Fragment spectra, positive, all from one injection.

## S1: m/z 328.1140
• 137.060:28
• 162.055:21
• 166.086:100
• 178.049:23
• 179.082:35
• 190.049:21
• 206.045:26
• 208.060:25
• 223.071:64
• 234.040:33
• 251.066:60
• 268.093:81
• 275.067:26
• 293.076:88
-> Reads as metal adduct ion. (p = 0.56). Energy setting: 27.5.

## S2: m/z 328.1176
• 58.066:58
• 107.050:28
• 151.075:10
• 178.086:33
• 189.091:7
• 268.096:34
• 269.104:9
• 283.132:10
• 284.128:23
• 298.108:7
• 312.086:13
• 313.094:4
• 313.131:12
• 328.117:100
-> Reads as metal adduct ion. (p = 0.59). Energy setting: 27.5.

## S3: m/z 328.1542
• 58.066:23 C3H8N+
• 70.066:4 C4H8N+
• 72.082:42 C4H10N+
• 120.081:6 C8H10N+
• 132.081:21 C9H10N+ loss of C10H12O4
• 178.087:9 C10H12NO2+ loss of C9H10O2
• 223.076:5 C15H11O2+ loss of C4H11NO2
• 229.085:5 C14H13O3+ loss of C5H9NO
• 251.070:5 C16H11O3+ loss of C3H11NO
• 283.097:5 C17H15O4+ loss of C2H7N
• 287.110:8
• 292.118:5
• 310.128:16
• 328.155:100 C19H22NO4+ precursor
-> Ion formula probably C19H22NO4+. (p = 0.80). Energy setting: 27.5.

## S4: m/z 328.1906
• 58.066:90 C3H8N+
• 107.050:34 C7H7O+
• 109.029:6 C6H5O2+
• 145.065:5 C10H9O+ loss of C10H17NO2
• 151.075:11 C9H11O2+ loss of C11H15NO
• 178.086:18 C10H12NO2+ loss of C10H14O
• 189.091:11 C12H13O2+ loss of C8H13NO
• 202.107:8
• 268.095:11
• 283.132:15 C18H19O3+ loss of C2H7N
• 284.128:9 C17H18NO3+ loss of C3H8
• 298.106:7
• 313.130:9
• 328.191:100 C20H26NO3+ precursor
-> Tentatively COc1ccc(CC2c3cc(O)c(OC)cc3CC[N+]2(C)C)cc1 or a related isomer (C20H26NO3, [M]+). (p = 0.59). Energy setting: 27.5.

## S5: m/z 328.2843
• 67.055:73 C5H7+
• 69.071:56 C5H9+
• 79.055:53 C6H7+
• 81.071:100 C6H9+
• 82.066:39 C5H8N+
• 91.055:40 C7H7+
• 93.070:65 C7H9+
• 95.086:66 C7H11+
• 105.071:39 C8H9+
• 107.086:64 C8H11+
• 109.102:55 C8H13+
• 119.086:39 C9H11+
• 292.262:48
• 310.274:60 C19H36NO2+ loss of H2O
-> C19H38NO3+; most likely C19H37NO3 as [M+H]+. No structure assigned. (p = 0.84). Energy setting: 27.5.

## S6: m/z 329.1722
• 57.035:4 C3H5O+
• 67.055:6 C5H7+
• 79.055:5 C6H7+
• 81.071:4 C6H9+
• 83.086:4 C6H11+
• 91.055:4 C7H7+
• 93.070:12 C7H9+
• 95.086:9 C7H11+
• 107.086:10 C8H11+
• 119.086:4 C9H11+
• 131.086:4 C10H11+ loss of C8H15NaO4
• 133.101:9 C10H13+ loss of C8H13NaO4
• 321.096:4
• 329.172:100 C18H26NaO4+ precursor
-> Ion formula probably C18H26NaO4+. (p = 0.63). Energy setting: 27.5.

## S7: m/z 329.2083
• 55.055:2 C4H7+
• 67.055:2 C5H7+
• 79.055:3 C6H7+
• 86.061:3
• 93.071:2 C7H9+
• 95.086:5 C7H11+
• 107.086:3 C8H11+
• 109.102:2 C8H13+
• 131.086:4 C10H11+ loss of C9H19NaO3
• 133.101:2 C10H13+ loss of C9H17NaO3
• 145.102:8 C11H13+ loss of C8H17NaO3
• 159.117:8 C12H15+ loss of C7H15NaO3
• 297.221:10
• 329.209:100 C19H30NaO3+ precursor
-> Ion formula probably C19H30NaO3+. (p = 0.79). Energy setting: 27.5.
Ranked candidates for C19H30O3 [M+Na]+: CC12CC(O)C3C(CCC4CC(O)CCC43C)C1CCC2=O 0.32; 16-alpha-hydroxyandrosterone, CC12CCC3C(CCC4CC(O)CCC43C)C1CC(O)C2=O 0.03; none of these 0.65

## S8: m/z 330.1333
• 58.066:10 C3H8N+
• 107.050:4 C7H7O+
• 163.076:3
• 205.110:29 C12H15NO2+•
• 206.118:6 C12H16NO2+ loss of C6H4O3
• 232.097:93 C13H14NO3+ loss of C5H6O2
• 235.075:3
• 283.084:32 C16H13NO4+•
• 285.112:7 C17H17O4+ loss of CH3NO
• 298.108:3
• 302.101:3
• 312.159:7
• 315.110:15 C17H17NO5+•
• 330.133:100 C18H20NO5+ precursor
-> Ion formula probably C18H20NO5+. (p = 0.58). Energy setting: 27.5.

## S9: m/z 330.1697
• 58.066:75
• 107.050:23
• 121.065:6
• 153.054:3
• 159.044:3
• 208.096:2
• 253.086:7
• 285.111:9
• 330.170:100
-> By mass alone: 121.065 C8H9O+, 107.050 C7H7O+. No formula scored well. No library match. Energy setting: 27.5.

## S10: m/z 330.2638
• 58.066:28 C3H8N+
• 67.055:38 C5H7+
• 81.071:70 C6H9+
• 93.070:51 C7H9+
• 95.086:57 C7H11+
• 107.086:36 C8H11+
• 121.101:44 C9H13+
• 135.117:31 C10H15+ loss of C8H21NO4
• 147.117:30 C11H15+ loss of C7H21NO4
• 277.216:56 C18H29O2+ loss of 2 H2O + NH3
• 294.243:100 C18H32NO2+ loss of 2 H2O
• 308.091:28
• 312.253:52 C18H34NO3+ loss of H2O
• 330.262:30 C18H36NO4+ precursor
-> C18H36NO4+; most likely C18H35NO4 as [M+H]+. No structure assigned. (p = 0.77). Energy setting: 27.5.

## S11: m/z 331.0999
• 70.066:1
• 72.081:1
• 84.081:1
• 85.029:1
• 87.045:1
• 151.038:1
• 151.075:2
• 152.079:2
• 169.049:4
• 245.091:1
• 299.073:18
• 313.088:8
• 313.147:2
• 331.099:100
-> Mass differences fit CH4O to 299.073. By mass alone: 87.045 C4H7O2+, 85.029 C4H5O2+, 84.081 C5H10N+, 72.081 C4H10N+, 70.066 C4H8N+. No formula scored well. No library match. Energy setting: 27.5.

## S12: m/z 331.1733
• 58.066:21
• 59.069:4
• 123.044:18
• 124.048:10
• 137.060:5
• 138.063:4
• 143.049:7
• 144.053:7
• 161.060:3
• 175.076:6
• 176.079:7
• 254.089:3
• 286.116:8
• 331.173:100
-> Mass differences fit C2H7N to 286.116. By mass alone: 123.044 C7H7O2+. No formula scored well. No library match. Energy setting: 27.5.

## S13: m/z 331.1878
• 60.045:1
• 67.055:2 C5H7+
• 69.071:2 C5H9+
• 81.070:3 C6H9+
• 95.086:2 C7H11+
• 107.087:2 C8H11+
• 110.097:1
• 119.086:2 C9H11+
• 121.102:2 C9H13+
• 145.101:1 C11H13+ loss of C7H15NaO4
• 207.100:5 C10H16NaO3+ loss of C8H12O
• 261.146:3 C14H22NaO3+ loss of C4H6O
• 331.188:100 C18H28NaO4+ precursor
-> Ion formula probably C18H28NaO4+. (p = 0.84). Energy setting: 27.5.

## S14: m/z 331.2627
• 81.071:25 C6H9+
• 91.055:14 C7H7+
• 93.070:18 C7H9+
• 95.086:22 C7H11+
• 107.086:19 C8H11+
• 109.101:17 C8H13+
• 121.101:16 C9H13+
• 133.101:13 C10H13+ loss of C12H22O2
• 145.101:15 C11H13+ loss of C11H22O2
• 147.117:22 C11H15+ loss of C11H20O2
• 159.117:20 C12H15+ loss of C10H20O2
• 281.227:33 C21H29+ loss of CH6O2
• 299.237:100 C21H31O+ loss of CH4O
• 331.264:66 C22H35O2+ precursor
-> C22H35O2+; most likely C22H34O2 as [M+H]+. No structure assigned. (p = 0.87). Energy setting: 27.5.
Ranked candidates for C22H34O2 [M+H]+: COC1CCC2(C)C(=CCC3C2CCC2(C)C(C(C)=O)CCC32)C1 0.05; COCC1CCC2=C3CCC4(C)C(C(C)=O)CCC4C3CCC2C1 0.05; none of these 0.90

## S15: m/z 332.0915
• 246.092:3 C17H12NO+ loss of C3H2O3
• 261.079:2
• 274.086:5 C18H12NO2+ loss of C2H2O2
• 275.094:1
• 276.102:6 C18H14NO2+ loss of C2O2
• 289.074:21 C18H11NO3+•
• 302.081:16 C19H12NO3+ loss of CH2O
• 303.089:46 C19H13NO3+•
• 304.097:28 C19H14NO3+ loss of CO
• 317.069:3
• 332.092:100 C20H14NO4+ precursor
-> Likely Sanguinarine, C[n+]1cc2c3c(ccc2c2ccc4cc5c(cc4c21)OCO5)OCO3 (C20H14NO4, [M]+). Likely class: Benzophenanthridine alkaloids. (p = 0.88). Energy setting: 27.5.
Ranked candidates for C20H14NO4 [M]+: Sanguinarine, C[n+]1cc2c3c(ccc2c2ccc4cc5c(cc4c21)OCO5)OCO3 0.88; Cc1c2ccc3c(c2c[n+]2ccc4cc5c(cc4c12)OCO5)OCO3 0.04; C[n+]1ccc2cc3c(cc2c2cc4ccc5c(c4c1-2)OCO5)OCO3 0.03; none of these 0.05

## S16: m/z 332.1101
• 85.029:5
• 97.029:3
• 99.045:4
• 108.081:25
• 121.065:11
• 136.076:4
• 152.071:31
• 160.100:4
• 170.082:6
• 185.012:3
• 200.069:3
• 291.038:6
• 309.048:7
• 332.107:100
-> By mass alone: 170.082 C8H12NO3+, 152.071 C8H10NO2+, 136.076 C8H10NO+, 121.065 C8H9O+, 108.081 C7H10N+, 99.045 C5H7O2+. No formula scored well. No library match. Energy setting: 27.5.

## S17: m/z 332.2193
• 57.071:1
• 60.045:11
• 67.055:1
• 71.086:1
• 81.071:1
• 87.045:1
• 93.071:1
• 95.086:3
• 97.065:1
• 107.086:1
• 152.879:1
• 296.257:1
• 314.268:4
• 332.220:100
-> By mass alone: 107.086 C8H11+, 97.065 C6H9O+, 95.086 C7H11+, 93.071 C7H9+, 87.045 C4H7O2+, 71.086 C5H11+, 67.055 C5H7+. No formula scored well. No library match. Energy setting: 27.5.

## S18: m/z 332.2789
• 87.045:100 C4H7O2+
• 332.279:34 C18H38NO4+ precursor
-> Ion formula probably C18H38NO4+. (p = 0.65). Energy setting: 27.5.

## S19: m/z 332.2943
• 55.055:14 C4H7+
• 67.055:24 C5H7+
• 69.071:6 C5H9+
• 70.066:21 C4H8N+
• 72.082:100 C4H10N+
• 81.071:23 C6H9+
• 93.070:6 C7H9+
• 95.086:24 C7H11+
• 98.061:64 C5H8NO+
• 109.102:11 C8H13+
• 140.107:9 C8H14NO+ loss of C14H24
• 154.123:7 C9H16NO+ loss of C13H22
• 210.185:6 C13H24NO+ loss of C9H14
• 332.295:88 C22H38NO+ precursor
-> Tentatively the lipid FA 18:3 amide of pyrrolidine (C22H37NO, [M+H]+). (p = 0.58). Energy setting: 27.5.

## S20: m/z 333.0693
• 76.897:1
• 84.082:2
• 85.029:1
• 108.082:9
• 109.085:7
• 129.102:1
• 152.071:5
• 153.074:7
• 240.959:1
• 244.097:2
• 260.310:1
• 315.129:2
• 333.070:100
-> By mass alone: 152.071 C8H10NO2+, 129.102 C6H13N2O+, 108.082 C7H10N+, 85.029 C4H5O2+. No formula scored well. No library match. Energy setting: 27.5.

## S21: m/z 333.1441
• 121.065:100 C8H9O+
• 137.060:15 C8H9O2+ loss of C9H12N2O3
• 150.055:5 C8H8NO2+ loss of C9H13NO3
• 160.039:8 C9H6NO2+ loss of C8H15NO3
• 167.070:13 C9H11O3+ loss of C8H10N2O2
• 228.102:31 C14H14NO2+ loss of C3H7NO3
• 230.117:13 C14H16NO2+ loss of C3H5NO3
• 255.113:7 C15H15N2O2+ loss of C2H6O3
• 256.097:32 C15H14NO3+ loss of C2H7NO2
• 270.111:8
• 273.123:29 C15H17N2O3+ loss of C2H4O2
• 280.096:11 C17H14NO3+ loss of 2 H2O + NH3
• 298.107:32 C17H16NO4+ loss of H2O + NH3
• 333.147:7 C17H21N2O5+ precursor
-> Ion formula probably C17H21N2O5+. (p = 0.79). Energy setting: 27.5.

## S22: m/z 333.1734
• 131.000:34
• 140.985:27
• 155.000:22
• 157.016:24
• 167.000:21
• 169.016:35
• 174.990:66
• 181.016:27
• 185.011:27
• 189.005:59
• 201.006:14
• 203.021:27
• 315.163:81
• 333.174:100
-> Probably not a sample metabolite as such: calcium adduct ion, CaC15H32NO2Cl+. (p = 0.58). Energy setting: 27.5.

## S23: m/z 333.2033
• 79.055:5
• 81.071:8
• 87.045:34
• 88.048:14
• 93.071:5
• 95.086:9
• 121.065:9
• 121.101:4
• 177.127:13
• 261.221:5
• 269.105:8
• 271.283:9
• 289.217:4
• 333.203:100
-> By mass alone: 121.101 C9H13+, 121.065 C8H9O+, 95.086 C7H11+, 93.071 C7H9+, 87.045 C4H7O2+, 81.071 C6H9+, 79.055 C6H7+. No formula scored well. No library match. Energy setting: 27.5.

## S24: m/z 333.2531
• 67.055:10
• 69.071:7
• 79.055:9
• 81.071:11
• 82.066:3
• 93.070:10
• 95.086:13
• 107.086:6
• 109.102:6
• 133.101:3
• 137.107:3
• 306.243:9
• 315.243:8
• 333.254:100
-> Mass differences fit H2O to 315.243, HCN to 306.243. By mass alone: 137.107 C8H13N2+, 133.101 C10H13+, 109.102 C8H13+, 107.086 C8H11+, 95.086 C7H11+, 93.070 C7H9+, 82.066 C5H8N+, 79.055 C6H7+, 69.071 C5H9+. No formula scored well. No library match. Energy setting: 27.5.

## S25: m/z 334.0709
• 137.060:2
• 147.044:1
• 274.106:2
• 291.052:3
• 306.076:36 C18H12NO4+ loss of CO
• 334.071:100 C19H12NO5+ precursor
-> Ion formula probably C19H12NO5+. (p = 0.83). Energy setting: 27.5.

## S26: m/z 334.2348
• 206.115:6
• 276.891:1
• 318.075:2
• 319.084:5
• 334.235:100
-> Ion formula probably C18H33NNaO3+. Energy setting: 27.5.

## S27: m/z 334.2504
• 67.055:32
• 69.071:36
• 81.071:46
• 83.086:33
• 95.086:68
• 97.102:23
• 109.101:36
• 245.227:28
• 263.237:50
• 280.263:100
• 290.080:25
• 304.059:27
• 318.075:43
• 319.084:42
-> By mass alone: 109.101 C8H13+, 97.102 C7H13+, 95.086 C7H11+, 83.086 C6H11+, 81.071 C6H9+. No formula scored well. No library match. Energy setting: 27.5.

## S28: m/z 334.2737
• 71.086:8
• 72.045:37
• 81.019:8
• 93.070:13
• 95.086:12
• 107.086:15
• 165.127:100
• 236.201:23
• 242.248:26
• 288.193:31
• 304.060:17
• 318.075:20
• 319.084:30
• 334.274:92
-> By mass alone: 165.127 C11H17O+, 107.086 C8H11+, 95.086 C7H11+, 93.070 C7H9+. No formula scored well. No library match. Energy setting: 27.5.

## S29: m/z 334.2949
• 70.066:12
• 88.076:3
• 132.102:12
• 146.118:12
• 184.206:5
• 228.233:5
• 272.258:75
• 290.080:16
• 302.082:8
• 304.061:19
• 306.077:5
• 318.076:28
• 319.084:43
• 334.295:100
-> By mass alone: 146.118 C7H16NO2+, 132.102 C6H14NO2+. No formula scored well. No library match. Energy setting: 27.5.

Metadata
Source given for the study: Coptis chinensis
Mass spectrometer: Q Exactive
Study: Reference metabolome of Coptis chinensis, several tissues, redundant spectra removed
